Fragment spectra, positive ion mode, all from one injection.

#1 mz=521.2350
strong (>30%): 86.061 [C4H8NO+] 147.076 [C5H11N2O3+] 317.145 [C12H21N4O6+]
medium (5-30%): 120.081 [C8H10N+] 130.050 [C5H8NO3+] 143.081 [C6H11N2O2+] 171.076 [C7H11N2O3+] 187.071 [C7H11N2O4+] 204.098 [C7H14N3O4+] 318.149
-> Ion C23H33N6O8+, likely [M+H]+ of C23H32N6O8; structure open. Elutes at 1.4 min.
Possible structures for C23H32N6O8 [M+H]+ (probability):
- NCC(=O)NC(Cc1ccccc1)C(=O)N1CC(O)CC1C(=O)NCC(=O)NC(CCC(N)=O)C(=O)O (in silico), p=21%
- not listed, p=79%

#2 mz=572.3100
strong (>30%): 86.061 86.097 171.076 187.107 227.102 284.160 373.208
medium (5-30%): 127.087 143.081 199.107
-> By mass alone: 171.076 C7H11N2O3+, 143.081 C6H11N2O2+, 127.087 C6H11N2O+, 86.097 C5H12N+, 86.061 C4H8NO+. Elutes at 1.4 min.

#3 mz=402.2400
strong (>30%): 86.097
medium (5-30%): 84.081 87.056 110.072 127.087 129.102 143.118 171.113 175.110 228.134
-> By mass alone: 171.113 C8H15N2O2+, 143.118 C7H15N2O+, 129.102 C6H13N2O+, 127.087 C6H11N2O+, 110.072 C5H8N3+, 87.056 C3H7N2O+, 86.097 C5H12N+, 84.081 C5H10N+. Elutes at 1.4 min.

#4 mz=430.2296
strong (>30%): 86.061 [C4H8NO+] 143.081 [C6H11N2O2+] 171.076 [C7H11N2O3+] 260.124 [C10H18N3O5+] 302.171 [C13H24N3O5+]
medium (5-30%): 86.097 [C5H12N+] 143.118 [C7H15N2O+] 189.123 [C8H17N2O3+] 261.126 303.174
-> Ion C18H32N5O7+, likely [M+H]+ of C18H31N5O7; structure open. Class: Carboxylic acids and derivatives. A better scan would help confirm this. Elutes at 1.4 min.
Possible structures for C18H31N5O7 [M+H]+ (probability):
- CC(C)CC(NC(=O)CN)C(=O)N1CC(O)CC1C(=O)NCC(=O)NC(C)C(=O)O (in silico), p=8%
- CCC(C)C(NC(=O)CN)C(=O)N1CC(O)CC1C(=O)NCC(=O)NC(C)C(=O)O (in silico), p=3%
- not listed, p=89%

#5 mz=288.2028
strong (>30%): 84.081 [C5H10N+] 136.076 [C8H10NO+] 175.119 [C6H15N4O2+] 288.203 [precursor]
medium (5-30%): 86.097 [C5H12N+] 129.102 [C6H13N2O+] 181.133 [C10H17N2O+] 183.149 [C10H19N2O+] 271.176 [C12H23N4O3+ loss of NH3] 281.197
-> Ion formula probably C12H26N5O3+. Class: Carboxylic acids and derivatives. Elutes at 1.4 min.
Possible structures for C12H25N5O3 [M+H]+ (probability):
- LR dipeptide, CC(C)CC(N)C(=O)NC(CCCN=C(N)N)C(=O)O, p=29%
- Arginylleucine, CC(C)CC(NC(=O)C(N)CCCNC(=N)N)C(=O)O, p=4%
- not listed, p=67%

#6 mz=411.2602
strong (>30%): 213.123 [C10H17N2O3+]
medium (5-30%): 116.071 [C5H10NO2+] 171.149 [C9H19N2O+] 214.126
-> [M+H]+ of C20H34N4O5; probably CC(C)C(N)C(=O)NC(C(=O)N1CCCC1C(=O)N1CCCC1C(=O)O)C(C)C or a near isomer. Class: Polypeptides. Elutes at 1.4 min.
Possible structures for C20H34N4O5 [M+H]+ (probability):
- CC(C)C(N)C(=O)NC(C(=O)N1CCCC1C(=O)N1CCCC1C(=O)O)C(C)C, p=78%
- not listed, p=22%

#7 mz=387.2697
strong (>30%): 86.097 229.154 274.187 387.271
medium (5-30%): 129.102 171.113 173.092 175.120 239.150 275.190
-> By mass alone: 173.092 C7H13N2O3+, 171.113 C8H15N2O2+, 129.102 C6H13N2O+, 86.097 C5H12N+. Elutes at 1.4 min.

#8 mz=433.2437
strong (>30%): 336.189 [C15H27N3NaO4+ loss of C5H7NO] 433.242 [precursor]
medium (5-30%): 86.097 [C5H12N+] 138.052 [C5H9NNaO2+] 235.104 239.136 [C10H20N2NaO3+] 337.192
weak (<5%): 86.061 [C4H8NO+] 129.102 [C6H13N2O+] 155.070 [C8H11O3+]
-> Tentatively CC(C)C(N)C(=O)NC(C(=O)N1CCCC1C(=O)N1CCCC1C(=O)O)C(C)C or a related isomer (C20H34N4O5, [M+Na]+). Class: Polypeptides. Elutes at 1.4 min.
Possible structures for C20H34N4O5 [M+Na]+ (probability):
- CC(C)C(N)C(=O)NC(C(=O)N1CCCC1C(=O)N1CCCC1C(=O)O)C(C)C, p=61%
- not listed, p=39%

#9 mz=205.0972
strong (>30%): 120.081 [C8H10N+ loss of C3H3NO2]
medium (5-30%): 91.055 [C7H7+] 114.043 121.084 131.049 [C9H7O+ loss of C2H6N2O] 132.081 [C9H10N+ loss of C2H3NO2] 148.076 [C9H10NO+ loss of C2H3NO] 160.076 [C10H10NO+ loss of CH3NO] 177.102 [C10H13N2O+ loss of CO] 205.097 [precursor]
-> Tentatively O=C1CNC(=O)C(Cc2ccccc2)N1 or a related isomer (C11H12N2O2, [M+H]+). Class: Carboxylic acids and derivatives. Elutes at 1.4 min.
Possible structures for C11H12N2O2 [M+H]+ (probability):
- O=C1CNC(=O)C(Cc2ccccc2)N1, p=57%
- not listed, p=43%

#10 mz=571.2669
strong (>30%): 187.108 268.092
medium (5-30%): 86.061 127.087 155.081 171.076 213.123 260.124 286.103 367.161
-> By mass alone: 171.076 C7H11N2O3+, 155.081 C7H11N2O2+, 127.087 C6H11N2O+, 86.061 C4H8NO+. Elutes at 1.4 min.

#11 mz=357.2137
strong (>30%): 86.097 [C5H12N+] 129.102 [C6H13N2O+] 187.108 [C8H15N2O3+]
medium (5-30%): 84.081 [C5H10N+] 115.087 [C5H11N2O+] 143.118 [C7H15N2O+] 171.113 [C8H15N2O2+] 183.149 [C10H19N2O+] 189.123 [C8H17N2O3+] 226.118 [C10H16N3O3+]
-> Ion C16H29N4O5+, likely [M+H]+ of C16H28N4O5; structure open. Elutes at 1.4 min.

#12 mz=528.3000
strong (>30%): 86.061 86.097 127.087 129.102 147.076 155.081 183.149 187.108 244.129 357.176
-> By mass alone: 155.081 C7H11N2O2+, 147.076 C5H11N2O3+, 129.102 C6H13N2O+, 127.087 C6H11N2O+, 86.097 C5H12N+, 86.061 C4H8NO+. Elutes at 1.4 min.

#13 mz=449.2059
strong (>30%): 104.053 [C4H10NS+] 116.071 [C5H10NO2+] 185.092 [C8H13N2O3+] 247.111 [C10H19N2O3S+]
medium (5-30%): 130.086 [C6H12NO2+] 141.066 [C6H9N2O2+] 157.097 [C7H13N2O2+] 175.107 [C7H15N2O3+] 203.102 [C8H15N2O4+] 316.132 [C13H22N3O4S+]
-> Tentatively CSCCC(NC(=O)C(NC(=O)C(N)C(C)O)C(C)O)C(=O)N1CCCC1C(=O)O or a related isomer (C18H32N4O7S, [M+H]+). Class: Carboxylic acids and derivatives. Elutes at 1.4 min.
Possible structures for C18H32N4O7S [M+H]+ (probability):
- CSCCC(NC(=O)C(NC(=O)C(N)C(C)O)C(C)O)C(=O)N1CCCC1C(=O)O, p=54%
- not listed, p=46%

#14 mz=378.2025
strong (>30%): 116.071 [C5H10NO2+] 136.076 [C8H10NO+] 235.144 [C13H19N2O2+]
medium (5-30%): 86.097 [C5H12N+] 110.071 [C5H8N3+] 169.133 [C9H17N2O+] 221.103 236.147 249.098 263.139 [C14H19N2O3+]
-> [M+H]+ of C19H27N3O5; probably Tyr-Val-Pro, CC(C)C(NC(=O)C(N)Cc1ccc(O)cc1)C(=O)N1CCCC1C(=O)O or a near isomer. Class: Carboxylic acids and derivatives. Elutes at 1.5 min.
Possible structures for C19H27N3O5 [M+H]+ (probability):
- Tyr-Val-Pro, CC(C)C(NC(=O)C(N)Cc1ccc(O)cc1)C(=O)N1CCCC1C(=O)O, p=75%
- not listed, p=25%

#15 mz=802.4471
strong (>30%): 84.081 [C5H10N+] 244.129 [C10H18N3O4+]
medium (5-30%): 147.076 [C5H11N2O3+] 227.102 [C10H15N2O4+] 233.128 [C13H17N2O2+] 245.132 261.123 [C14H17N2O3+] 281.197 504.244 [C24H34N5O7+] 802.445 [precursor]
-> Tentatively CC(NC(=O)C(N)CCCCN)C(=O)NC(C(=O)N1CCCC1C(=O)NC(Cc1ccc(O)cc1)C(=O)N1CCCC1C(=O)NC(CCC(N)=O)C(=O)O)C(C)C or a related isomer (C38H59N9O10, [M+H]+). Class: Carboxylic acids and derivatives. Elutes at 1.5 min.
Possible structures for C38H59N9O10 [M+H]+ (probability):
- CC(NC(=O)C(N)CCCCN)C(=O)NC(C(=O)N1CCCC1C(=O)NC(Cc1ccc(O)cc1)C(=O)N1CCCC1C(=O)NC(CCC(N)=O)C(=O)O)C(C)C, p=56%
- not listed, p=44%

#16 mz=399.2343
strong (>30%): 286.150 [C11H20N5O4+] 399.234 [precursor]
medium (5-30%): 84.045 [C4H6NO+] 86.097 [C5H12N+] 112.087 [C5H10N3+] 115.087 [C5H11N2O+] 209.092 [C10H13N2O3+] 251.114 [C11H15N4O3+] 268.140 [C11H18N5O3+] 287.153
-> Ion C17H31N6O5+, likely [M+H]+ of C17H30N6O5; structure open. Elutes at 1.5 min.

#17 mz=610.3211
strong (>30%): 127.087 [C6H11N2O+] 155.081 [C7H11N2O2+] 183.149 [C10H19N2O+] 324.189 610.319 [precursor]
medium (5-30%): 86.061 [C4H8NO+] 86.097 [C5H12N+] 110.072 [C5H8N3+] 171.076 [C7H11N2O3+] 215.139 [C10H19N2O3+]
-> Ion formula probably C27H44N7O9+. Elutes at 1.5 min.

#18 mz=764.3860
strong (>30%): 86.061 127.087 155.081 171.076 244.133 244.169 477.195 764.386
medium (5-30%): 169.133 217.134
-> By mass alone: 171.076 C7H11N2O3+, 169.133 C9H17N2O+, 155.081 C7H11N2O2+, 127.087 C6H11N2O+, 86.061 C4H8NO+. Elutes at 1.5 min.

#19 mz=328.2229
strong (>30%): 86.097 [C5H12N+] 116.071 [C5H10NO2+] 185.165 [C10H21N2O+]
medium (5-30%): 117.074 186.168 213.159 [C11H21N2O2+]
weak (<5%): 84.081 [C5H10N+] 87.100
-> Tentatively Leu-Val-Pro, CC(C)CC(N)C(=O)NC(C(=O)N1CCCC1C(=O)O)C(C)C or a related isomer (C16H29N3O4, [M+H]+). Class: Carboxylic acids and derivatives. Elutes at 1.5 min.
Possible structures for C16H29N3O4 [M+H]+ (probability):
- Ile-Val-Pro, CCC(C)C(N)C(=O)NC(C(=O)N1CCCC1C(=O)O)C(C)C, p=10%
- Val-Ile-Pro, CCC(C)C(NC(=O)C(N)C(C)C)C(=O)N1CCCC1C(=O)O, p=8%
- Leu-Val-Pro, CC(C)CC(N)C(=O)NC(C(=O)N1CCCC1C(=O)O)C(C)C, p=6%
- Val-Leu-Pro, CC(C)CC(NC(=O)C(N)C(C)C)C(=O)N1CCCC1C(=O)O, p=4%
- not listed, p=72%

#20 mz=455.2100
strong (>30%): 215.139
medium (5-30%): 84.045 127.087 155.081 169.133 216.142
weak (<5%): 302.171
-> Formula candidates: C15H31N6O10+ (93% of fragment height). By mass alone: 169.133 C9H17N2O+, 155.081 C7H11N2O2+, 127.087 C6H11N2O+, 84.045 C4H6NO+. Elutes at 1.5 min.

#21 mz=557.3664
strong (>30%): 84.081 [C5H10N+] 116.071 [C5H10NO2+] 129.102 [C6H13N2O+] 230.150 [C10H20N3O3+] 329.218 [C15H29N4O4+] 369.249 [C18H33N4O4+] 442.302 [C21H40N5O5+] 443.305 557.366 [precursor]
medium (5-30%): 86.097 [C5H12N+]
-> Tentatively CCC(C)C(NC(=O)C(NC(=O)C(CCCCN)NC(=O)C(N)C(C)O)C(C)C)C(=O)N1CCCC1C(=O)O or a related isomer (C26H48N6O7, [M+H]+). Elutes at 1.5 min.
Possible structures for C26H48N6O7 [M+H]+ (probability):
- CCC(C)C(NC(=O)C(NC(=O)C(CCCCN)NC(=O)C(N)C(C)O)C(C)C)C(=O)N1CCCC1C(=O)O, p=16%
- not listed, p=84%

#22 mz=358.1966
strong (>30%): 84.045 [C4H6NO+] 84.081 [C5H10N+] 86.097 [C5H12N+] 116.071 [C5H10NO2+] 129.102 [C6H13N2O+] 199.107 [C9H15N2O3+] 227.102 [C10H15N2O4+]
medium (5-30%): 102.055 [C4H8NO2+] 148.060 [C5H10NO4+] 226.118 [C10H16N3O3+]
-> Ion C16H28N3O6+, likely [M+H]+ of C16H27N3O6; structure open. Class: Carboxylic acids and derivatives. Elutes at 1.5 min.
Possible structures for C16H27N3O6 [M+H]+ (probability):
- Leu-Glu-Pro, CC(C)CC(N)C(=O)NC(CCC(=O)O)C(=O)N1CCCC1C(=O)O, p=12%
- Glu-Leu-Pro, CC(C)CC(NC(=O)C(N)CCC(=O)O)C(=O)N1CCCC1C(=O)O, p=11%
- Glu-Ile-Pro, CCC(C)C(NC(=O)C(N)CCC(=O)O)C(=O)N1CCCC1C(=O)O, p=6%
- Ile-Glu-Pro, CCC(C)C(N)C(=O)NC(CCC(=O)O)C(=O)N1CCCC1C(=O)O, p=5%
- not listed, p=66%

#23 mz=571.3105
strong (>30%): 230.113 [C9H16N3O4+]
medium (5-30%): 86.097 [C5H12N+] 116.071 [C5H10NO2+] 129.102 [C6H13N2O+] 133.061 [C4H9N2O3+] 197.128 [C10H17N2O2+] 213.087 [C9H13N2O4+] 215.139 [C10H19N2O3+] 231.117 243.133 [C11H19N2O4+]
-> Ion formula probably C25H43N6O9+. Elutes at 1.6 min.
Possible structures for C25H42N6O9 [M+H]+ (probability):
- CCC(C)C(NC(=O)C(N)CCC(=O)O)C(=O)NC(C(=O)N1CCCC1C(=O)NC(CC(N)=O)C(=O)O)C(C)C, p=29%
- not listed, p=71%

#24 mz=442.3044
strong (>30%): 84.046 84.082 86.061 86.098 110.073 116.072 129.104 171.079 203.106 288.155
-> No confident match or formula. Elutes at 1.6 min.

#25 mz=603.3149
strong (>30%): 147.076 [C5H11N2O3+] 244.129 [C10H18N3O4+]
medium (5-30%): 86.097 [C5H12N+] 136.076 [C8H10NO+] 169.133 [C9H17N2O+] 197.128 [C10H17N2O2+] 217.118 [C9H17N2O4+] 245.132 407.192 [C19H27N4O6+] 603.312 [precursor]
-> [M+H]+ of C29H42N6O8; probably CC(C)C(N)C(=O)N1CCCC1C(=O)NC(Cc1ccc(O)cc1)C(=O)N1CCCC1C(=O)NC(CCC(N)=O)C(=O)O or a near isomer. Class: Polypeptides. Elutes at 1.6 min.
Possible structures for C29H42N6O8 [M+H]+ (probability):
- CC(C)C(N)C(=O)N1CCCC1C(=O)NC(Cc1ccc(O)cc1)C(=O)N1CCCC1C(=O)NC(CCC(N)=O)C(=O)O, p=76%
- not listed, p=24%

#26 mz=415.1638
strong (>30%): 86.097 [C5H12N+] 247.111 [C10H19N2O3S+] 266.113 [C12H16N3O4+] 321.155 [C15H21N4O4+ loss of C2H6O2S]
medium (5-30%): 110.071 [C5H8N3+] 116.071 [C5H10NO2+] 129.102 [C6H13N2O+] 155.081 [C7H11N2O2+] 248.114 267.116
-> Ion formula probably C17H27N4O6S+. Elutes at 1.6 min.
Possible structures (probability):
- CSCCC(NC(=O)C1CCCN1C(=O)CNC(=O)C1CCC(=O)N1)C(=O)O as [M+H]+ (in silico), p=5%
- CSCCC(NC(=O)C1CCCN1C(=O)CNC(=O)C(N)CCC(=O)O)C(=O)O as [M+H-H2O]+ (in silico), p=5%
- not listed, p=90%

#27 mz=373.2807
strong (>30%): 129.102 [C6H13N2O+]
medium (5-30%): 84.081 [C5H10N+] 86.097 [C5H12N+] 130.106 242.186 [C12H24N3O2+] 260.197 [C12H26N3O3+] 373.280 [precursor]
weak (<5%): 120.081 [C8H10N+] 147.113 [C6H15N2O2+]
-> Tentatively Lys-Ile-Leu, CCC(C)C(NC(=O)C(N)CCCCN)C(=O)NC(CC(C)C)C(=O)O or a related isomer (C18H36N4O4, [M+H]+). Class: Polypeptides. Elutes at 1.6 min.

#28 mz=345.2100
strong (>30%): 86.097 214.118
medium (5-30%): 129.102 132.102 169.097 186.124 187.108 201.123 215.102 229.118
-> By mass alone: 132.102 C6H14NO2+, 129.102 C6H13N2O+, 86.097 C5H12N+. Elutes at 1.6 min.

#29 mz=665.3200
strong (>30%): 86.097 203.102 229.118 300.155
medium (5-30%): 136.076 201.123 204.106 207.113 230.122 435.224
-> By mass alone: 136.076 C8H10NO+, 86.097 C5H12N+. Elutes at 1.6 min.

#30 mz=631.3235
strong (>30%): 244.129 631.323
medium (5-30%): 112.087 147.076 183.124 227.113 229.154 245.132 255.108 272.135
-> Formula candidates: C34H43N6O6+ (100% of fragment height). By mass alone: 147.076 C5H11N2O3+, 112.087 C5H10N3+. Elutes at 1.6 min.

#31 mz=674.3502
strong (>30%): 244.129 [C10H18N3O4+]
medium (5-30%): 147.076 [C5H11N2O3+] 227.102 [C10H15N2O4+] 233.128 [C13H17N2O2+] 245.132 261.123 [C14H17N2O3+] 504.245 [C24H34N5O7+] 505.247
weak (<5%): 130.050 [C5H8NO3+]
-> Tentatively CC(N)C(=O)NC(C(=O)N1CCCC1C(=O)NC(Cc1ccc(O)cc1)C(=O)N1CCCC1C(=O)NC(CCC(N)=O)C(=O)O)C(C)C or a related isomer (C32H47N7O9, [M+H]+). Elutes at 1.6 min.
Possible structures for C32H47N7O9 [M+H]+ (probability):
- CC(N)C(=O)NC(C(=O)N1CCCC1C(=O)NC(Cc1ccc(O)cc1)C(=O)N1CCCC1C(=O)NC(CCC(N)=O)C(=O)O)C(C)C, p=51%
- not listed, p=49%

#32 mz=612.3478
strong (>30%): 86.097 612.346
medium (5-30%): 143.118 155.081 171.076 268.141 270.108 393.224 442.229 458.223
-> By mass alone: 171.076 C7H11N2O3+, 155.081 C7H11N2O2+, 143.118 C7H15N2O+, 86.097 C5H12N+. Elutes at 1.6 min.

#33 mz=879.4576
strong (>30%): 127.087 [C6H11N2O+] 155.081 [C7H11N2O2+] 183.149 [C10H19N2O+] 187.108 [C8H15N2O3+] 357.176 454.229 511.250 879.456 [precursor]
medium (5-30%): 244.129 [C10H18N3O4+] 455.232
-> Ion formula probably C39H63N10O13+. Elutes at 1.6 min.

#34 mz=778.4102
strong (>30%): 127.087 [C6H11N2O+] 155.081 [C7H11N2O2+] 187.108 [C8H15N2O3+] 244.129 [C10H18N3O4+] 357.176 454.229 511.251 [C22H35N6O8+] 778.408 [precursor]
medium (5-30%): 84.081 [C5H10N+] 183.149 [C10H19N2O+]
-> Ion C35H56N9O11+, likely [M+H]+ of C35H55N9O11; structure open. Elutes at 1.6 min.
Possible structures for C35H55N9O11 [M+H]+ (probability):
- CC(C)CC(NC(=O)C1CCCN1C(=O)CN)C(=O)NCC(=O)N1CCCC1C(=O)N1CC(O)CC1C(=O)NCC(=O)N1CCCC1C(=O)NC(C)C(=O)O (in silico), p=11%
- not listed, p=89%

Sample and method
Acquired on: Q-Exactive
Preparation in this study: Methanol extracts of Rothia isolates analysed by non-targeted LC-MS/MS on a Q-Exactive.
Run details: run type: medium control; extract: methanol
Data set: Rothia Isolates
